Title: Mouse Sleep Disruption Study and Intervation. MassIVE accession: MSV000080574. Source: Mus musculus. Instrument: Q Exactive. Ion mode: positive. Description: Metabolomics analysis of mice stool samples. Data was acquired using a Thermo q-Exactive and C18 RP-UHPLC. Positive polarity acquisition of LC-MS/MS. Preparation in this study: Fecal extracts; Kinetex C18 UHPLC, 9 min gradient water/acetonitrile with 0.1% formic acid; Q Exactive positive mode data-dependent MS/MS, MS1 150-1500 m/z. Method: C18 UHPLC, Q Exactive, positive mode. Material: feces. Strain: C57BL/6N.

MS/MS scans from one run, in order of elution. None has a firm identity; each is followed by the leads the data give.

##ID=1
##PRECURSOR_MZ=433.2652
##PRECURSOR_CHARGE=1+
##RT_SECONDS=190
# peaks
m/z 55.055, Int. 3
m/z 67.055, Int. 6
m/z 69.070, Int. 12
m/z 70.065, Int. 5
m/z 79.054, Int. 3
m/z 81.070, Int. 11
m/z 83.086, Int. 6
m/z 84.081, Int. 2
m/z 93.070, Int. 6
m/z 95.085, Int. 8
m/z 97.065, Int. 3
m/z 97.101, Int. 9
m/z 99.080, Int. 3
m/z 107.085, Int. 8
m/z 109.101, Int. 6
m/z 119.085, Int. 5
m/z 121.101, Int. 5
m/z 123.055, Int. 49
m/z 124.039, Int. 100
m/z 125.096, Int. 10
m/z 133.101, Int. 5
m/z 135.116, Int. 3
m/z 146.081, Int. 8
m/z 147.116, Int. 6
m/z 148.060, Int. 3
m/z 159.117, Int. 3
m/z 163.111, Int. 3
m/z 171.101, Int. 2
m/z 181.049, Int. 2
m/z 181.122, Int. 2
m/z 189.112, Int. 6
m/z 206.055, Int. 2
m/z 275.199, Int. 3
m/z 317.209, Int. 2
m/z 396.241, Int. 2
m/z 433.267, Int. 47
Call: Small ions: 146.081 C6H12NO3+, 97.101 C7H13+, 93.070 C7H9+, 81.070 C6H9+, 69.070 C5H9+.

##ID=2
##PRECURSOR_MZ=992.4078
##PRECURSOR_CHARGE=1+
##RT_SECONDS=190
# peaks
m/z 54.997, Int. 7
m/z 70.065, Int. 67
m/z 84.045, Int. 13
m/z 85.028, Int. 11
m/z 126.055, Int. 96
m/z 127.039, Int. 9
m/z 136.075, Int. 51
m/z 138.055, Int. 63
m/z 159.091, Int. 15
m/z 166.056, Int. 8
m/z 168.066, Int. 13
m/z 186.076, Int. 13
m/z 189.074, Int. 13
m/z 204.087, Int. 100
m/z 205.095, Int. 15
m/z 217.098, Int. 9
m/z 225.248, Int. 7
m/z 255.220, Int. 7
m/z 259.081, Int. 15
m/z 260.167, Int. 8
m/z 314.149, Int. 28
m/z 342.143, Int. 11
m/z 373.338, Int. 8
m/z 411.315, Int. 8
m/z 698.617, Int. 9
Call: Main product ions: 138.055 C7H8NO2+, 126.055 C6H8NO2+, 70.065 C4H8N+. Best ion formula, uncertain: C38H66N5O25+. Estimated probability 0.62.

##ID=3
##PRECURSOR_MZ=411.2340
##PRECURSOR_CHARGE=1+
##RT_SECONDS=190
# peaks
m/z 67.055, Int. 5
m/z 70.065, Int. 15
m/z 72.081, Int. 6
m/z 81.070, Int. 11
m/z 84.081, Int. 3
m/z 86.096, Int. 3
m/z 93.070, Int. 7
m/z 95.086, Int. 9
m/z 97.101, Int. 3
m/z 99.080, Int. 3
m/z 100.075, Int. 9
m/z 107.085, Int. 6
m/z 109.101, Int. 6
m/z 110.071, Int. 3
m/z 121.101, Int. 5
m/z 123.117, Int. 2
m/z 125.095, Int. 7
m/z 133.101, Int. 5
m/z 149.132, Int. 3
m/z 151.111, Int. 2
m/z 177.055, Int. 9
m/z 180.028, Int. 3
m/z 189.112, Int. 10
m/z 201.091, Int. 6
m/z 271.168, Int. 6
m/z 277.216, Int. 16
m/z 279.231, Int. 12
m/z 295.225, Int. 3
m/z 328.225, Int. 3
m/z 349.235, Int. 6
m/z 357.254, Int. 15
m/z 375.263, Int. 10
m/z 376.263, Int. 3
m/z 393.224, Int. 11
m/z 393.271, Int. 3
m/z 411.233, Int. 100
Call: Losses from the precursor: H2O to 393.224. Small ions: 95.086 C7H11+, 93.070 C7H9+, 81.070 C6H9+, 72.081 C4H10N+, 70.065 C4H8N+. Often a marker: 70.065 (proline immonium); isomers are possible.

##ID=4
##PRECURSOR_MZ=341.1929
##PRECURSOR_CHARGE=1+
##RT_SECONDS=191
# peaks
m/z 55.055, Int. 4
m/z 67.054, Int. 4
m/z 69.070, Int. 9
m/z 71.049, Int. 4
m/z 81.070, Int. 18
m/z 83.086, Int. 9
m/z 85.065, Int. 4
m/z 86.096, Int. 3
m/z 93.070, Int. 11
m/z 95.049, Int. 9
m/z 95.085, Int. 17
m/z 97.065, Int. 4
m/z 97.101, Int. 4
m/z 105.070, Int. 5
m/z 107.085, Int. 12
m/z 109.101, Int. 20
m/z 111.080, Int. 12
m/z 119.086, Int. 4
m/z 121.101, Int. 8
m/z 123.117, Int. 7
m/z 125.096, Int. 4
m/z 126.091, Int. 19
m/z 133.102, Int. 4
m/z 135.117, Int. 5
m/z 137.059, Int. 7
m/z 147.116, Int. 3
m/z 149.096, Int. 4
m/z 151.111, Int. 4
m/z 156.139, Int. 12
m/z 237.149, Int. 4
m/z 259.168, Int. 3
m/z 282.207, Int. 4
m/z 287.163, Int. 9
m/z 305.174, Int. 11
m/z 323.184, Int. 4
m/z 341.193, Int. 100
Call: Losses from the precursor: H2O to 323.184, 2 H2O to 305.174, 3 H2O to 287.163. Small ions: 109.101 C8H13+, 95.085 C7H11+, 93.070 C7H9+, 81.070 C6H9+, 69.070 C5H9+.

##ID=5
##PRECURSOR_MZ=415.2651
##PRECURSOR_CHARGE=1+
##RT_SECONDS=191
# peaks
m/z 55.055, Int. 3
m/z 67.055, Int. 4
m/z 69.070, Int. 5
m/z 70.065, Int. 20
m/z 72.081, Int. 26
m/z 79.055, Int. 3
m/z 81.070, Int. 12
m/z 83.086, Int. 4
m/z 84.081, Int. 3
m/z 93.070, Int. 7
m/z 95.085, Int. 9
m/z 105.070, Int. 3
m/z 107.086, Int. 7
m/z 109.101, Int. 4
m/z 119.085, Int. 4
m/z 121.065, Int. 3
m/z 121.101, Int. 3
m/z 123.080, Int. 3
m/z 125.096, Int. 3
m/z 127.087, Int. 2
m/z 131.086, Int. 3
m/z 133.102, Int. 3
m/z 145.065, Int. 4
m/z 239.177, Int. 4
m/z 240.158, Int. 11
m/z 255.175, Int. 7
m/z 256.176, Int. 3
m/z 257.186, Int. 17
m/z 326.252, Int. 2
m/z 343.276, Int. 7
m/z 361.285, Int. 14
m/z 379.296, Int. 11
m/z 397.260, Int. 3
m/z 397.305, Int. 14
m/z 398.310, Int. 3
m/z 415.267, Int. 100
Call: Small ions: 95.085 C7H11+, 93.070 C7H9+, 81.070 C6H9+, 72.081 C4H10N+, 70.065 C4H8N+. Often a marker: 70.065 (proline immonium); isomers are possible.

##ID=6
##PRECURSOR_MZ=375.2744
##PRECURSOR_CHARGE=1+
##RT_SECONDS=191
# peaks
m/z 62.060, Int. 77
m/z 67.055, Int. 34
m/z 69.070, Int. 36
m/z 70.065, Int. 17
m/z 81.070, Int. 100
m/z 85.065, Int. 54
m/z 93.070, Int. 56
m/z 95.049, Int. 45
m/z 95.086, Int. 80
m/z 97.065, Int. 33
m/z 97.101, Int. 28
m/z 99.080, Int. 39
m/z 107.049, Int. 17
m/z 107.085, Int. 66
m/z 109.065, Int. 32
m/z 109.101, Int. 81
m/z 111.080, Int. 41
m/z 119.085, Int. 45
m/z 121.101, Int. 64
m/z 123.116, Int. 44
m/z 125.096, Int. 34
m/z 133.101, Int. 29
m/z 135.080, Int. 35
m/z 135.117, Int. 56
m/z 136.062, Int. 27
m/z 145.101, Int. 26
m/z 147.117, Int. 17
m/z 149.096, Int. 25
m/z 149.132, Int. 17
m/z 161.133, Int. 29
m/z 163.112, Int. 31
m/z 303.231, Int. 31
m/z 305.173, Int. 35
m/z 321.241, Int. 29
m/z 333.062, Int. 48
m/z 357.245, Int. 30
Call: Losses from the precursor: 3 H2O to 321.241. Small ions: 109.101 C8H13+, 107.085 C8H11+, 95.086 C7H11+, 81.070 C6H9+, 62.060 C2H8NO+.

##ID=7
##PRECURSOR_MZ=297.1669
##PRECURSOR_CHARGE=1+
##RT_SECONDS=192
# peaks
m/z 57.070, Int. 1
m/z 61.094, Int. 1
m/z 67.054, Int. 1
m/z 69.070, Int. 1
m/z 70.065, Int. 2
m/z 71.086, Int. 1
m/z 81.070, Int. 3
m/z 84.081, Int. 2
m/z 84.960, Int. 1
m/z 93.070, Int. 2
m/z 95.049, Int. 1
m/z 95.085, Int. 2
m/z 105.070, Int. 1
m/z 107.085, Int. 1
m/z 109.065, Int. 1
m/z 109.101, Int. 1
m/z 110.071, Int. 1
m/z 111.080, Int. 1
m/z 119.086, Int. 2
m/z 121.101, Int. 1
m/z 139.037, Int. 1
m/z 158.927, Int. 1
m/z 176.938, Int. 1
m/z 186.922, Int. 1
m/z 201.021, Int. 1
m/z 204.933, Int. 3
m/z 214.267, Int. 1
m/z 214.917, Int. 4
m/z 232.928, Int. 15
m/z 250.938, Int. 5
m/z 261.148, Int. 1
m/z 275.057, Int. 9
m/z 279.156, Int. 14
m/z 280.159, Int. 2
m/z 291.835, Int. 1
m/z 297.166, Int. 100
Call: Losses from the precursor: H2O to 279.156. Small ions: 119.086 C9H11+, 84.081 C5H10N+, 81.070 C6H9+, 70.065 C4H8N+, 69.070 C5H9+.

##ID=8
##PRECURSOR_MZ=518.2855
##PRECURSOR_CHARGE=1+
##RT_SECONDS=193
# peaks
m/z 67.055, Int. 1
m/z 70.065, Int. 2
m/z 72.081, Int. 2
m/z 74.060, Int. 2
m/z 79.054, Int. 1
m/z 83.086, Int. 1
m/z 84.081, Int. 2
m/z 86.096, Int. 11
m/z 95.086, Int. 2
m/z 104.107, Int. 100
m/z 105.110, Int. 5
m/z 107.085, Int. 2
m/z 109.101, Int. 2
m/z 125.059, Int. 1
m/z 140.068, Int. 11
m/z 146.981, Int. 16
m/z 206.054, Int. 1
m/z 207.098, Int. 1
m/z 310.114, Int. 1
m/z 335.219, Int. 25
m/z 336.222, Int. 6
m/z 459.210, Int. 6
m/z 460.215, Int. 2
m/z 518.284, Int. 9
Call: Fragment formulas: 146.981 C2H5NaO4P+, 140.068 C5H11NNaO2+, 104.107 C5H14NO+, 86.096 C5H12N+. C23H46NNaO8P+; most likely C23H46NO8P as [M+Na]+. No structure assigned. Estimated probability 0.80.

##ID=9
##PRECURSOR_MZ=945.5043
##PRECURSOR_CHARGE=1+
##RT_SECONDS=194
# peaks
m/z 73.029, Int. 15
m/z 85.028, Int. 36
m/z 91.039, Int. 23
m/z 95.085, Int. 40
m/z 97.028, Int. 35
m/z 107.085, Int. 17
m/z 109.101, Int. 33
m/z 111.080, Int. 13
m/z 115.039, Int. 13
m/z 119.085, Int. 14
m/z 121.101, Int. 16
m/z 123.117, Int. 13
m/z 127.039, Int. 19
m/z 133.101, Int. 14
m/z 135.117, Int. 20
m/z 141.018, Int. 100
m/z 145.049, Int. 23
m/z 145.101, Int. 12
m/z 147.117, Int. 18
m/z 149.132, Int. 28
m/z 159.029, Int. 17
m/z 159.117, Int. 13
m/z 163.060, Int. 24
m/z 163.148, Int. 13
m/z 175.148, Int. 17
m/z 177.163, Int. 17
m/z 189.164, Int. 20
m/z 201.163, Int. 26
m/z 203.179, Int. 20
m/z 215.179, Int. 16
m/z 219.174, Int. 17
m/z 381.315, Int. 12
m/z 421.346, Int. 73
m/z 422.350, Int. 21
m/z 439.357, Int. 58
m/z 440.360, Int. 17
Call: Fragment formulas: 439.357 C30H47O2+, 421.346 C30H45O+, 141.018 C6H5O4+, 97.028 C5H5O2+, 95.085 C7H11+, 85.028 C4H5O2+. C47H77O19+; most likely C47H76O19 as [M+H]+. No structure assigned. Estimated probability 0.99.
Ranked candidates for C47H76O19 [M+H]+: Kudzusaponin SA2, CC1(C)CC2C3=CCC4C5(C)CCC(OC6OC(C(=O)O)C(O)C(O)C6OC6OC(CO)C(O)C(O)C6O)C(C)(CO)C5CCC4(C)C3(C)CCC2(C)C(OC2OCC(O)C(O)C2O)C1O, p=15% | other, p=85%

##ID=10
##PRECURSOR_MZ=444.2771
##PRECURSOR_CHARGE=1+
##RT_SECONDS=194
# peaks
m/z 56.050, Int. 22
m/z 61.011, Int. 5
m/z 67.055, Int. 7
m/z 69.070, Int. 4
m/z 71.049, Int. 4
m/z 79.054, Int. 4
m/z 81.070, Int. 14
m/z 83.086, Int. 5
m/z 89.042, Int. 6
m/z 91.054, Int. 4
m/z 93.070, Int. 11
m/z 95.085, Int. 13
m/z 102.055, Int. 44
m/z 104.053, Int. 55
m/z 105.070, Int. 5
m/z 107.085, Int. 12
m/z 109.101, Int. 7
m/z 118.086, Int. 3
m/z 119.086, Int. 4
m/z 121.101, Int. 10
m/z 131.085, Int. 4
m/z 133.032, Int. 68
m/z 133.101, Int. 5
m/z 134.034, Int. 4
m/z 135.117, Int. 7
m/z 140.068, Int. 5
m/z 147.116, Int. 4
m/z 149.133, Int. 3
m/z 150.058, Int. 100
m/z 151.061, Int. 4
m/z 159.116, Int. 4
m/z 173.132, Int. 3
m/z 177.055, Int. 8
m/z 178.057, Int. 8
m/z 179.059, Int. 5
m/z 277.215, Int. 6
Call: Tentative formulas, best first: C23H42NO5S+ 0.54. Assuming C23H42NO5S+: assigned ions: 150.058 C5H12NO2S+, 133.032 C5H9O2S+.

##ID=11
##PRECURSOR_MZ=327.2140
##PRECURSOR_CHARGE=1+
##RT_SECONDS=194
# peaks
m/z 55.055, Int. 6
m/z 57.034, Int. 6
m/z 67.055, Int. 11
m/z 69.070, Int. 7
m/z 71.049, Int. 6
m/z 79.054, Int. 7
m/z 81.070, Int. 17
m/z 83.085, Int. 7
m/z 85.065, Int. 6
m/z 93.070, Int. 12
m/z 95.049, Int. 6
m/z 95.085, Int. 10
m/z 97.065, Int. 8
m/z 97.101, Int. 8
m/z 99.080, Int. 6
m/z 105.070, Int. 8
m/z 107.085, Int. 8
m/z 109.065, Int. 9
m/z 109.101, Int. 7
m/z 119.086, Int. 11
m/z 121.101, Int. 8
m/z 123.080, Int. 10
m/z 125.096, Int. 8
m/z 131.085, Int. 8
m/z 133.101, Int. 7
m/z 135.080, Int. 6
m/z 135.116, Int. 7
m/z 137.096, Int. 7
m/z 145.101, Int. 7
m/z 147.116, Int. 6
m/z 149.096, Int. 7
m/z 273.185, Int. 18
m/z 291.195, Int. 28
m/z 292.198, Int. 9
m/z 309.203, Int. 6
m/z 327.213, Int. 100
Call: Peaks explained: 291.195 C18H27O3+, 273.185 C18H25O2+, 119.086 C9H11+, 93.070 C7H9+, 81.070 C6H9+, 67.055 C5H7+. C18H31O5+; most likely C18H30O5 as [M+H]+. No structure assigned. Estimated probability 0.80.

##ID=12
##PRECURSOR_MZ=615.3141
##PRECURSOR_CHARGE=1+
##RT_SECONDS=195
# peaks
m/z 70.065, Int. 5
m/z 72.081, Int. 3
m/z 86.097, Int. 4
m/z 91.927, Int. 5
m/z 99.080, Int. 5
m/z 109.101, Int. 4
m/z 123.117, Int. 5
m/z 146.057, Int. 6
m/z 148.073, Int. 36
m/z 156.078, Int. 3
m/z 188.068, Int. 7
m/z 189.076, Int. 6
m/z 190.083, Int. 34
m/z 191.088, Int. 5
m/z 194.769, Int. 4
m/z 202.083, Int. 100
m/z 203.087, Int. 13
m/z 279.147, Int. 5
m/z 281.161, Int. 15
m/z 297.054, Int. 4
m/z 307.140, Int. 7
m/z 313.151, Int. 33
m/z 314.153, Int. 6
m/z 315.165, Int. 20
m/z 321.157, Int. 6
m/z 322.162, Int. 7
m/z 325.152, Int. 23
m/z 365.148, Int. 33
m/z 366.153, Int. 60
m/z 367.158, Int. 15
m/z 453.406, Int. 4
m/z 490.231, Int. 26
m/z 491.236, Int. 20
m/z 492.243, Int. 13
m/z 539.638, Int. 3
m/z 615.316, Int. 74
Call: Peaks explained: 492.243 C26H35N3NaO5+, 146.057 C7H9NNaO+, 70.065 C4H8N+. [M+Na]+ of C33H44N4O6; best candidate, uncertain: Urobilinogen, CCC1=C(C)C(Cc2[nH]c(Cc3[nH]c(CC4NC(=O)C(C)=C4CC)c(C)c3CCC(=O)O)c(CCC(=O)O)c2C)NC1=O. Estimated probability 0.63.
Ranked candidates for C33H44N4O6 [M+Na]+: Urobilinogen, CCC1=C(C)C(Cc2[nH]c(Cc3[nH]c(CC4NC(=O)C(C)=C4CC)c(C)c3CCC(=O)O)c(CCC(=O)O)c2C)NC1=O, p=63% | CCC1=C(C)C(Cc2[nH]c(Cc3[nH]c(CC4NC(=O)C(CC)=C4C)c(C)c3CCC(=O)O)c(CCC(=O)O)c2C)NC1=O, p=4% | other, p=33%

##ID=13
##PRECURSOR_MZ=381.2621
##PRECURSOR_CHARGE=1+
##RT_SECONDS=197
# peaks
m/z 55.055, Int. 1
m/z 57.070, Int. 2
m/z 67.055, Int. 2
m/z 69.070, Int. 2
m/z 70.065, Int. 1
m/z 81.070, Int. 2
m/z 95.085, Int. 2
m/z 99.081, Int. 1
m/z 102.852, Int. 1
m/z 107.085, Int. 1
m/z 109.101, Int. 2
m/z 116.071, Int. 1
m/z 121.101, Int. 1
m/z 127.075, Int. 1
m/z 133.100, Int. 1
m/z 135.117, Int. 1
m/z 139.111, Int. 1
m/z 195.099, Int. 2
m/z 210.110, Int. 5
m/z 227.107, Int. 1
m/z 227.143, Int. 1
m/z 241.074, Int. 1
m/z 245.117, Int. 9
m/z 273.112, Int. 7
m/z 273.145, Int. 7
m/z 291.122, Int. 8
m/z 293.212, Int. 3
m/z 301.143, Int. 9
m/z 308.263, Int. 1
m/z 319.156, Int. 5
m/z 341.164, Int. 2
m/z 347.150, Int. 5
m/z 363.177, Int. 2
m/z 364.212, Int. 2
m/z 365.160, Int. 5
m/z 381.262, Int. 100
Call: Small ions: 95.085 C7H11+, 81.070 C6H9+, 69.070 C5H9+, 67.055 C5H7+, 57.070 C4H9+.

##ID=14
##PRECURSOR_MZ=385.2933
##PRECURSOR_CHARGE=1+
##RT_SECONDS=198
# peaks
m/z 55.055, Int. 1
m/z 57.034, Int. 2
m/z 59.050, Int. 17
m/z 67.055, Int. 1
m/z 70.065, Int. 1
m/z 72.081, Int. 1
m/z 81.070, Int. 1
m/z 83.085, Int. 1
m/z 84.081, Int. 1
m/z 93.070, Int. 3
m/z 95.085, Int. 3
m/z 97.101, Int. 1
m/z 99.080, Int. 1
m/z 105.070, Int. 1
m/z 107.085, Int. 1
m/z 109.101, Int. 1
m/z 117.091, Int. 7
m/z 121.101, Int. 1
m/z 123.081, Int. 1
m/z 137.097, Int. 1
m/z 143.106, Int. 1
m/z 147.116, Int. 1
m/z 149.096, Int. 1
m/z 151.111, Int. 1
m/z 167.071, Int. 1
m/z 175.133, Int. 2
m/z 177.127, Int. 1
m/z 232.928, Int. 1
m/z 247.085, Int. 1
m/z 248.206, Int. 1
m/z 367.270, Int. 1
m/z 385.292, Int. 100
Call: Best ion formula, uncertain: C22H41O5+. This scan alone may not settle the call. Estimated probability 0.74.

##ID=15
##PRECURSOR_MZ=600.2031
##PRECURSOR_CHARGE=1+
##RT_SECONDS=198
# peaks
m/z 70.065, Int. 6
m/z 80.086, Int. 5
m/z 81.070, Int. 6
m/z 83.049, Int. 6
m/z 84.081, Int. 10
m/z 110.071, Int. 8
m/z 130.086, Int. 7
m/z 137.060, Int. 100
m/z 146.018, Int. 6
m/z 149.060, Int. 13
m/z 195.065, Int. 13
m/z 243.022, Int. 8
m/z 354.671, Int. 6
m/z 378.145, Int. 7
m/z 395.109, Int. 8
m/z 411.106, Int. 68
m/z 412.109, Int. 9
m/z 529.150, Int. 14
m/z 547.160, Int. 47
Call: Fragment formulas: 547.160 C30H27O10+, 529.150 C30H25O9+, 411.106 C22H19O8+, 137.060 C8H9O2+. C30H34NO12+; most likely C30H30O12 as [M+NH4]+. No structure assigned. Estimated probability 0.89.
